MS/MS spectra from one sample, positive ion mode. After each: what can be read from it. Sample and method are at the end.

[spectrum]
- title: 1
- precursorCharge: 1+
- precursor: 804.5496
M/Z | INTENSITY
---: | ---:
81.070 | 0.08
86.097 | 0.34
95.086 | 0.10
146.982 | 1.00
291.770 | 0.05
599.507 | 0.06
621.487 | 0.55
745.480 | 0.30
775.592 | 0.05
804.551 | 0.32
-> Tentatively the lipid PC 36:4 (C44H80NO8P, [M+Na]+). tR 1080 s.
Peak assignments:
m/z 81.070 C6H9+
m/z 86.097 C5H12N+
m/z 95.086 C7H11+
m/z 146.982 C2H5NaO4P+
m/z 745.480 C41H71NaO8P+ loss of C3H9N
m/z 804.551 C44H80NNaO8P+ (precursor)

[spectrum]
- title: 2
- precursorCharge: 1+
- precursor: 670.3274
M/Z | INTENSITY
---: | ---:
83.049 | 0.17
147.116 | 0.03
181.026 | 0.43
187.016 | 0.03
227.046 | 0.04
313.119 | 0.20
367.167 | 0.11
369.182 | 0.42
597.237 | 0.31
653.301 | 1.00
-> C33H54NO9P2+; most likely C33H50O9P2 as [M+NH4]+. No structure assigned. tR 1103 s.
Peak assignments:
m/z 83.049 C5H7O+
m/z 181.026 C5H10O5P+
m/z 227.046 C10H12O4P+
m/z 313.119 C15H22O5P+
m/z 369.182 C19H30O5P+
m/z 597.237 C29H43O9P2+ loss of C4H11N
m/z 653.301 C33H51O9P2+ loss of NH3

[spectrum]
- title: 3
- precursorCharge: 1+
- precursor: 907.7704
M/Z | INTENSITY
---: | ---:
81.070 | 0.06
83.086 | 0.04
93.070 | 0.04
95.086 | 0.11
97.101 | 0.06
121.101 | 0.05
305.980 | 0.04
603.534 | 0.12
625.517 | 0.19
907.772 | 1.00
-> Ion formula probably C57H104NaO6+. Likely class: Glycerolipids. tR 1104 s.
Peak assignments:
m/z 81.070 C6H9+
m/z 83.086 C6H11+
m/z 93.070 C7H9+
m/z 95.086 C7H11+
m/z 97.101 C7H13+
m/z 121.101 C9H13+
m/z 907.772 C57H104NaO6+ (precursor)

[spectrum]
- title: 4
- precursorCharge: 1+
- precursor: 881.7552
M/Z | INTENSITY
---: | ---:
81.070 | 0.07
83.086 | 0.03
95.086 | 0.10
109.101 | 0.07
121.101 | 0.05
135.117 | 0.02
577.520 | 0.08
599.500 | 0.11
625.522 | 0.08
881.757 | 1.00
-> C55H102NaO6+; most likely C55H102O6 as [M+Na]+. No structure assigned. Likely class: Glycerolipids. tR 1111 s.
Peak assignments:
m/z 81.070 C6H9+
m/z 83.086 C6H11+
m/z 95.086 C7H11+
m/z 109.101 C8H13+
m/z 121.101 C9H13+
m/z 135.117 C10H15+
m/z 599.500 C37H68NaO4+
m/z 881.757 C55H102NaO6+ (precursor)

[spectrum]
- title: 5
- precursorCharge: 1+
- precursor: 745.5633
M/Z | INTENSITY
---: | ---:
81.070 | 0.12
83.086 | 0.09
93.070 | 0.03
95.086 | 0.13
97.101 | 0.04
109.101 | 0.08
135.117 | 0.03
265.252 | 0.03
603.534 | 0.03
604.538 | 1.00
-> Fragments with one fitting formula: 109.101 C8H13+, 95.086 C7H11+, 83.086 C6H11+, 81.070 C6H9+. Formula: undetermined. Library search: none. tR 1123 s.

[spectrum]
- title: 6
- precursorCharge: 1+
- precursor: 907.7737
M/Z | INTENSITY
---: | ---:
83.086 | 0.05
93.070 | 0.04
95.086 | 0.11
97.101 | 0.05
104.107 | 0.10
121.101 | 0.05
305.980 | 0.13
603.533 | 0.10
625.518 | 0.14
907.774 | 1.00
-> Ion formula probably C57H104NaO6+. Likely class: Glycerolipids. tR 1133 s.
Peak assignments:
m/z 83.086 C6H11+
m/z 93.070 C7H9+
m/z 95.086 C7H11+
m/z 97.101 C7H13+
m/z 121.101 C9H13+
m/z 907.774 C57H104NaO6+ (precursor)

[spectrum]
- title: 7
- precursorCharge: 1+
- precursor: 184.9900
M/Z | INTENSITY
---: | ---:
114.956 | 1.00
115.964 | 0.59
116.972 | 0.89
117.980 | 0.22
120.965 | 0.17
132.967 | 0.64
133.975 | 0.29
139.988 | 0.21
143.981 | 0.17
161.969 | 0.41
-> Likely inorganic or metal-containing ion. tR 1135 s.

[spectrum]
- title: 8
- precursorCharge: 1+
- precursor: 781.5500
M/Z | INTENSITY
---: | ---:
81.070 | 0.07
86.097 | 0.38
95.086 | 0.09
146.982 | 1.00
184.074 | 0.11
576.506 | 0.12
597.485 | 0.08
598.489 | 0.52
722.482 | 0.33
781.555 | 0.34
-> Fragments with one fitting formula: 95.086 C7H11+, 86.097 C5H12N+, 81.070 C6H9+. Formula: undetermined. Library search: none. tR 1147 s.

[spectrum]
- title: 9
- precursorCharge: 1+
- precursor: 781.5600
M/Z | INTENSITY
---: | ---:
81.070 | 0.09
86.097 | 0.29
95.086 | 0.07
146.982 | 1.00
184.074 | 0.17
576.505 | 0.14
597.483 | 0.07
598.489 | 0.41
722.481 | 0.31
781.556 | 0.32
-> Fragments with one fitting formula: 95.086 C7H11+, 86.097 C5H12N+, 81.070 C6H9+. Formula: undetermined. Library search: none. tR 1152 s.

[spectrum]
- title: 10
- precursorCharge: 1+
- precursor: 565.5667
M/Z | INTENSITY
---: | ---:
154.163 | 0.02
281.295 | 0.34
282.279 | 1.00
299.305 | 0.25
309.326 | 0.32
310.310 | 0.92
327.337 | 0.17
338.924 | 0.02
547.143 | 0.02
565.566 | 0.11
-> Tentatively N-[2-(hexadecanoylamino)ethyl]octadecanamide, CCCCCCCCCCCCCCCCCC(=O)NCCNC(=O)CCCCCCCCCCCCCCC or a related isomer (C36H72N2O2, [M+H]+). Likely class: Fatty Acyls. tR 1158 s.
Chance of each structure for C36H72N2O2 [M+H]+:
N-[2-(hexadecanoylamino)ethyl]octadecanamide, CCCCCCCCCCCCCCCCCC(=O)NCCNC(=O)CCCCCCCCCCCCCCC (51%)
other (49%)
Peak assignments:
m/z 281.295 C18H37N2+
m/z 282.279 C18H36NO+
m/z 299.305 C18H39N2O+
m/z 309.326 C20H41N2+
m/z 310.310 C20H40NO+
m/z 327.337 C20H43N2O+
m/z 565.566 C36H73N2O2+ (precursor)

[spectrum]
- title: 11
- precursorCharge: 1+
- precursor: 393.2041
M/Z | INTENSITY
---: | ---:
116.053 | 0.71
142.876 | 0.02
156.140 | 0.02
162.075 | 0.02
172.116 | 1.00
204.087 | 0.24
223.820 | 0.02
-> C18H37N2OS3+; most likely C18H36N2OS3 as [M+H]+. No structure assigned. tR 1167 s.
Chance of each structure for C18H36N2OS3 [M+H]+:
CCCCN(CCCC)C(=O)SSC(=S)N(CCCC)CCCC (in silico) (10%)
CCCCN(CCCC)C(=S)S(=O)C(=S)N(CCCC)CCCC (in silico) (5%)
other (85%)
Peak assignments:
m/z 116.053 C5H10NS+
m/z 172.116 C9H18NS+
m/z 204.087 C9H18NS2+ loss of C9H19NOS

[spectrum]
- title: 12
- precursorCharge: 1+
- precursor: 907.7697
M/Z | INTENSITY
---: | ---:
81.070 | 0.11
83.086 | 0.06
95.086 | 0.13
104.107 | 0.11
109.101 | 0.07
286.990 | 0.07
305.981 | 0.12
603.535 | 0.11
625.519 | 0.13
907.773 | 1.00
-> Ion formula probably C57H104NaO6+. Likely class: Glycerolipids. tR 1172 s.
Peak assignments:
m/z 81.070 C6H9+
m/z 83.086 C6H11+
m/z 95.086 C7H11+
m/z 109.101 C8H13+
m/z 907.773 C57H104NaO6+ (precursor)

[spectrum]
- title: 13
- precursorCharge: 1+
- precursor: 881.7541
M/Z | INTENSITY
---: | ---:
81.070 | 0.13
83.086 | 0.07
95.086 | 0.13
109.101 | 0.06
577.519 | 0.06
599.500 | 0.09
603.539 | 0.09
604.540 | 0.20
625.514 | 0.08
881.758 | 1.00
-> C55H102NaO6+; most likely C55H102O6 as [M+Na]+. No structure assigned. Likely class: Glycerolipids. This scan alone may not settle the call. tR 1177 s.
Peak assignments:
m/z 81.070 C6H9+
m/z 83.086 C6H11+
m/z 95.086 C7H11+
m/z 109.101 C8H13+
m/z 599.500 C37H68NaO4+
m/z 603.539 C39H71O4+
m/z 625.514 C39H70NaO4+
m/z 881.758 C55H102NaO6+ (precursor)

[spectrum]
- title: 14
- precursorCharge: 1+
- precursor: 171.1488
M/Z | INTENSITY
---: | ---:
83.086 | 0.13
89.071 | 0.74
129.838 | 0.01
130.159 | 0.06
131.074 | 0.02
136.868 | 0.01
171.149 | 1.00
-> C9H19N2O+; most likely C9H18N2O as [M+H]+. No structure assigned. tR 1203 s.
Peak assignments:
m/z 83.086 C6H11+ loss of C3H8N2O
m/z 89.071 C3H9N2O+ loss of C6H10
m/z 171.149 C9H19N2O+ (precursor)

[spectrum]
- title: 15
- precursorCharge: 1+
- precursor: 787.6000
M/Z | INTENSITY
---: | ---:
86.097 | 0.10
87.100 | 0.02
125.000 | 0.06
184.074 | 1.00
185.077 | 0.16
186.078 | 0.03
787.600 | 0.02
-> Ion formula probably C44H85NO8P+. What was isolated is the M+1 isotope of that ion. tR 1208 s.

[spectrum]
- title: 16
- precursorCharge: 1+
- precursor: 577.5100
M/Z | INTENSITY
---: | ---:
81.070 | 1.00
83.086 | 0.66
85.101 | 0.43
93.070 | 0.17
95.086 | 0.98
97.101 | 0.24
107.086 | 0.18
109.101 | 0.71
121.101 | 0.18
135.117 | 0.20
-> Fragments with one fitting formula: 135.117 C10H15+, 121.101 C9H13+, 109.101 C8H13+, 107.086 C8H11+, 97.101 C7H13+, 95.086 C7H11+, 93.070 C7H9+, 85.101 C6H13+, 83.086 C6H11+, 81.070 C6H9+. Candidate ion formulas, none certain: C39H65N2O+ 0.50. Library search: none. tR 1222 s.

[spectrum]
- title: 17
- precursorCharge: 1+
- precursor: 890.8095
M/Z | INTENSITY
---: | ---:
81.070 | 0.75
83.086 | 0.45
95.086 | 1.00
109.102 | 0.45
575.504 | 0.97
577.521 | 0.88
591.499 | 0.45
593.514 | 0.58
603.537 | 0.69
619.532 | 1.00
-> Fragments with one fitting formula: 109.102 C8H13+, 95.086 C7H11+, 83.086 C6H11+, 81.070 C6H9+. Formula: undetermined. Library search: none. tR 1231 s.

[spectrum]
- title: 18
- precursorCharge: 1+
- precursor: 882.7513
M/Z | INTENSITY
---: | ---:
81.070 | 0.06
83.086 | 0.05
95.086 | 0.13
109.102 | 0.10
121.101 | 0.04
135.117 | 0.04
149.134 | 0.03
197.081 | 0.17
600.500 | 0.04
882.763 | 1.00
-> Fragments with one fitting formula: 135.117 C10H15+, 121.101 C9H13+, 109.102 C8H13+, 95.086 C7H11+, 83.086 C6H11+, 81.070 C6H9+. Formula: undetermined. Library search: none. tR 1233 s.

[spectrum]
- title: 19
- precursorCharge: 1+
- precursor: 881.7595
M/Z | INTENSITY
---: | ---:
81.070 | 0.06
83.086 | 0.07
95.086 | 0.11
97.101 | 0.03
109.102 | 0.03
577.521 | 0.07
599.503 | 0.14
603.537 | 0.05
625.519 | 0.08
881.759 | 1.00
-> C55H102NaO6+; most likely C55H102O6 as [M+Na]+. No structure assigned. Likely class: Glycerolipids. tR 1236 s.
Peak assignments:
m/z 81.070 C6H9+
m/z 83.086 C6H11+
m/z 95.086 C7H11+
m/z 97.101 C7H13+
m/z 109.102 C8H13+
m/z 603.537 C39H71O4+
m/z 625.519 C39H70NaO4+
m/z 881.759 C55H102NaO6+ (precursor)

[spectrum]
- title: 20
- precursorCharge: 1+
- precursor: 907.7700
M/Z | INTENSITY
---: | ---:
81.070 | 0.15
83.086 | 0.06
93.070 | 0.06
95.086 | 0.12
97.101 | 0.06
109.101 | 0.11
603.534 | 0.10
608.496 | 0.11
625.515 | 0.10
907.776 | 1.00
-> Ion formula probably C57H104NaO6+. Likely class: Glycerolipids. tR 1238 s.
Peak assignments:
m/z 81.070 C6H9+
m/z 83.086 C6H11+
m/z 93.070 C7H9+
m/z 95.086 C7H11+
m/z 97.101 C7H13+
m/z 109.101 C8H13+
m/z 625.515 C39H70NaO4+
m/z 907.776 C57H104NaO6+ (precursor)

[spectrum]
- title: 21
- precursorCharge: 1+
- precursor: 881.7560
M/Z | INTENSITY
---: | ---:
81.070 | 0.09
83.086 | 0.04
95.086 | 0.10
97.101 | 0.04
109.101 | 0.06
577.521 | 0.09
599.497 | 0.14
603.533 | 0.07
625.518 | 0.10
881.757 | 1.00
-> The ion is C55H102NaO6+. Likely class: Glycerolipids. tR 1260 s.
Peak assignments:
m/z 81.070 C6H9+
m/z 83.086 C6H11+
m/z 95.086 C7H11+
m/z 97.101 C7H13+
m/z 109.101 C8H13+
m/z 577.521 C37H69O4+
m/z 625.518 C39H70NaO4+
m/z 881.757 C55H102NaO6+ (precursor)

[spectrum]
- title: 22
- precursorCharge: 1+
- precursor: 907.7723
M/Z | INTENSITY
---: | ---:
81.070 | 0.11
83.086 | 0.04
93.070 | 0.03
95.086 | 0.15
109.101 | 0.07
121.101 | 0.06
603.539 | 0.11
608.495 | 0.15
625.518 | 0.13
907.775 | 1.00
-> Ion formula probably C57H104NaO6+. Likely class: Glycerolipids. tR 1263 s.
Peak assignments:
m/z 81.070 C6H9+
m/z 83.086 C6H11+
m/z 93.070 C7H9+
m/z 95.086 C7H11+
m/z 109.101 C8H13+
m/z 121.101 C9H13+
m/z 603.539 C39H71O4+
m/z 907.775 C57H104NaO6+ (precursor)

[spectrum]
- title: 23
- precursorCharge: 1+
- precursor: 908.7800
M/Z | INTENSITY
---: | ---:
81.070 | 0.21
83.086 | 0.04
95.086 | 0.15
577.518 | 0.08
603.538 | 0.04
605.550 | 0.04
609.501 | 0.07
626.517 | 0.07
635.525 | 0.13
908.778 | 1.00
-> Ion formula probably C57H104NaO6+. tR 1277 s.

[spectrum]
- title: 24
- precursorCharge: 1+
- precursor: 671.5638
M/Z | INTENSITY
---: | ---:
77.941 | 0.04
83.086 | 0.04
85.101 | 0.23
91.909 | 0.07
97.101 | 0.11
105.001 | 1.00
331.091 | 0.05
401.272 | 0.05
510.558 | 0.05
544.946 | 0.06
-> Ion formula probably C40H79O5S+. tR 1292 s.
Peak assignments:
m/z 83.086 C6H11+
m/z 85.101 C6H13+
m/z 97.101 C7H13+
m/z 105.001 C3H5O2S+
m/z 401.272 C22H41O4S+

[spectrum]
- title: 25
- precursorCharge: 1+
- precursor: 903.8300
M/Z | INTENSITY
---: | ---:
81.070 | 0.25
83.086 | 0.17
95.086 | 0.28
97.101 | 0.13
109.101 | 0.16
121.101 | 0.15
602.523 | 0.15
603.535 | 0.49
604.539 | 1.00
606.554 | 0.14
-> Fragments with one fitting formula: 121.101 C9H13+, 109.101 C8H13+, 97.101 C7H13+, 95.086 C7H11+, 83.086 C6H11+, 81.070 C6H9+. Formula: undetermined. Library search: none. tR 1295 s.

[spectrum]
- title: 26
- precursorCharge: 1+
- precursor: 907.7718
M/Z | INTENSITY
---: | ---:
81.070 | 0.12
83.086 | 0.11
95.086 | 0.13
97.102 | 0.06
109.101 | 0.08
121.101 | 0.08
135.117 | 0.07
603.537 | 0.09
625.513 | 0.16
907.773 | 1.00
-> The ion is C57H104NaO6+. Likely class: Glycerolipids. tR 1328 s.
Peak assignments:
m/z 81.070 C6H9+
m/z 83.086 C6H11+
m/z 95.086 C7H11+
m/z 97.102 C7H13+
m/z 109.101 C8H13+
m/z 121.101 C9H13+
m/z 135.117 C10H15+
m/z 603.537 C39H71O4+
m/z 907.773 C57H104NaO6+ (precursor)

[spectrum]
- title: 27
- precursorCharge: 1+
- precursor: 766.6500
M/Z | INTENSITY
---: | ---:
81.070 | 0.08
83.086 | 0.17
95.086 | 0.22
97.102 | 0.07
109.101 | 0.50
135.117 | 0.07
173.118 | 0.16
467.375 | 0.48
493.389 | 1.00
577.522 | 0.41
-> Ion formula probably C46H88NO7+. tR 1340 s.
Peak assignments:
m/z 81.070 C6H9+
m/z 83.086 C6H11+
m/z 95.086 C7H11+
m/z 97.102 C7H13+
m/z 109.101 C8H13+
m/z 135.117 C10H15+
m/z 173.118 C9H17O3+
m/z 467.375 C28H51O5+
m/z 493.389 C30H53O5+
m/z 577.522 C37H69O4+ loss of C9H19NO3

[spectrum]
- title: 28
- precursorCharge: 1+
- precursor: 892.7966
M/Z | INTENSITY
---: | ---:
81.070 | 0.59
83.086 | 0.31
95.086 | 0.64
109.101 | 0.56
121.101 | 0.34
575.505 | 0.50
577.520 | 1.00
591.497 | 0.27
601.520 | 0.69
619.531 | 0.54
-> C55H106NO7+; most likely C55H102O7 as [M+NH4]+. No structure assigned. Likely class: Glycerolipids. tR 1345 s.
Peak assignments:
m/z 81.070 C6H9+
m/z 83.086 C6H11+
m/z 95.086 C7H11+
m/z 109.101 C8H13+
m/z 121.101 C9H13+
m/z 575.505 C37H67O4+
m/z 577.520 C37H69O4+
m/z 591.497 C37H67O5+
m/z 619.531 C39H71O5+

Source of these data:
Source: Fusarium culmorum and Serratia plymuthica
Acquired on: Q-Exactive
Preparation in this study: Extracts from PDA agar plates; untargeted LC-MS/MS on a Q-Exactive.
Medium: PDA agar
Treatment: co-culture interaction zone
Dataset: Fusarium - Serratia Interaction
MassIVE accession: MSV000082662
